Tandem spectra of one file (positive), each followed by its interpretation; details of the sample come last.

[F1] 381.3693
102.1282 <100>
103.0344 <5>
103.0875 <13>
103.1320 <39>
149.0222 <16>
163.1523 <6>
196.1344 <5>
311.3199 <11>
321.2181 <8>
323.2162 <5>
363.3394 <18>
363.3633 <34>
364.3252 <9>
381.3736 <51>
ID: By mass alone: 103.0875 C4H11N2O+, 102.1282 C6H16N+. Eluted at 3.3 min.

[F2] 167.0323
65.0398 <11>
93.0330 <9> (C6H5O+ loss of C2H2O3)
121.0292 <17> (C7H5O2+ loss of CH2O2)
149.0226 <100> (C8H5O3+ loss of H2O)
ID: Ion C8H7O4+, likely [M+H]+ of C8H6O4; structure open. (p = 0.83). Eluted at 3.6 min.
Ranked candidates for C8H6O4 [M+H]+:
10% Terephthalic acid, O=C(O)c1ccc(C(=O)O)cc1
5% 3-(2-formylfuran-3-yl)prop-2-enoic acid, O=Cc1occc1C=CC(=O)O
85% something else

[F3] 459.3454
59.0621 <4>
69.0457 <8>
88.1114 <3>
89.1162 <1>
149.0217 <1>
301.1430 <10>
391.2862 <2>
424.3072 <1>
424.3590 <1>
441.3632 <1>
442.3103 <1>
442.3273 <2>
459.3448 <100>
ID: Precursor loses H2O + NH3 to 424.3072. By mass alone: 88.1114 C5H14N+, 69.0457 C3H5N2+. Eluted at 3.6 min.

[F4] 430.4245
149.1307 <5>
281.2499 <5>
359.3684 <13> (C26H47+ loss of H9NO3)
377.3773 <34> (C26H49O+ loss of 2 H2O + NH3)
395.3879 <100> (C26H51O2+ loss of H2O + NH3)
430.4242 <20> (C26H56NO3+ precursor)
ID: Ion C26H56NO3+, likely [M+NH4]+ of C26H52O3; structure open. Class: Fatty Acyls. (p = 0.97). Eluted at 3.8 min.
Ranked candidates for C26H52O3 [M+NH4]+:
5% 16-hydroxyhexacosanoic acid, CCCCCCCCCCC(O)CCCCCCCCCCCCCCC(=O)O
4% 17-hydroxyhexacosanoic acid, CCCCCCCCCC(O)CCCCCCCCCCCCCCCC(=O)O
4% 15-hydroxyhexacosanoic acid, CCCCCCCCCCCC(O)CCCCCCCCCCCCCC(=O)O
4% 14-hydroxyhexacosanoic acid, CCCCCCCCCCCCC(O)CCCCCCCCCCCCC(=O)O
4% 20-hydroxyhexacosanoic acid, CCCCCCC(O)CCCCCCCCCCCCCCCCCCC(=O)O
79% something else

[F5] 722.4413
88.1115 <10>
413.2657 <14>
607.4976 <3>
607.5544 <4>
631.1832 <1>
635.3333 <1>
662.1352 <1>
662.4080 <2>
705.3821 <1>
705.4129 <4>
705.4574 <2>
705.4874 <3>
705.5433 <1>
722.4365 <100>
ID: Precursor loses NH3 to 705.4129. By mass alone: 88.1115 C5H14N+. Candidate ion formulas, none certain: C42H64N3O3S2+ 0.26; C41H60N3O8+ 0.16. Eluted at 3.8 min.

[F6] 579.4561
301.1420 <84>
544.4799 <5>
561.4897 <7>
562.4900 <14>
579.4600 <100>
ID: Candidate ion formulas, none certain: C35H64O4P+ 0.11. Eluted at 4.3 min.

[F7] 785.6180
184.0721 <23> (C5H15NO4P+)
599.5093 <7>
626.5267 <5> (C37H73NO4P+)
727.5797 <100> (C41H80N2O6P+ loss of C3H6O)
767.5698 <31>
ID: Best ion formula, uncertain: C44H86N2O7P+. (p = 0.61). Eluted at 5.6 min.

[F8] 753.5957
184.0725 <36> (C5H15NO4P+)
542.4926 <3> (C36H64NO2+)
543.4979 <3>
619.4743 <4>
620.4741 <3>
666.4866 <7> (C38H69NO6P+ loss of C5H13N)
667.4907 <6> (C38H70NO6P+•)
703.5693 <30> (C39H80N2O6P+ loss of C4H2)
704.5803 <22>
725.5547 <32> (C41H78N2O6P+ loss of C2H4)
726.5635 <27> (C41H79N2O6P+•)
727.5679 <3>
743.4663 <4>
753.5875 <100> (C43H82N2O6P+ precursor)
ID: A weak lead: SM 38:4;O2, C43H81N2O6P, [M+H]+. (p = 0.54). Eluted at 5.8 min.

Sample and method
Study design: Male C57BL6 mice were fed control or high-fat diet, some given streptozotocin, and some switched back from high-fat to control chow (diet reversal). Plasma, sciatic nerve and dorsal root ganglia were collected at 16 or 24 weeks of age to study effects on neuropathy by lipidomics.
Run type: pooled QC
Study: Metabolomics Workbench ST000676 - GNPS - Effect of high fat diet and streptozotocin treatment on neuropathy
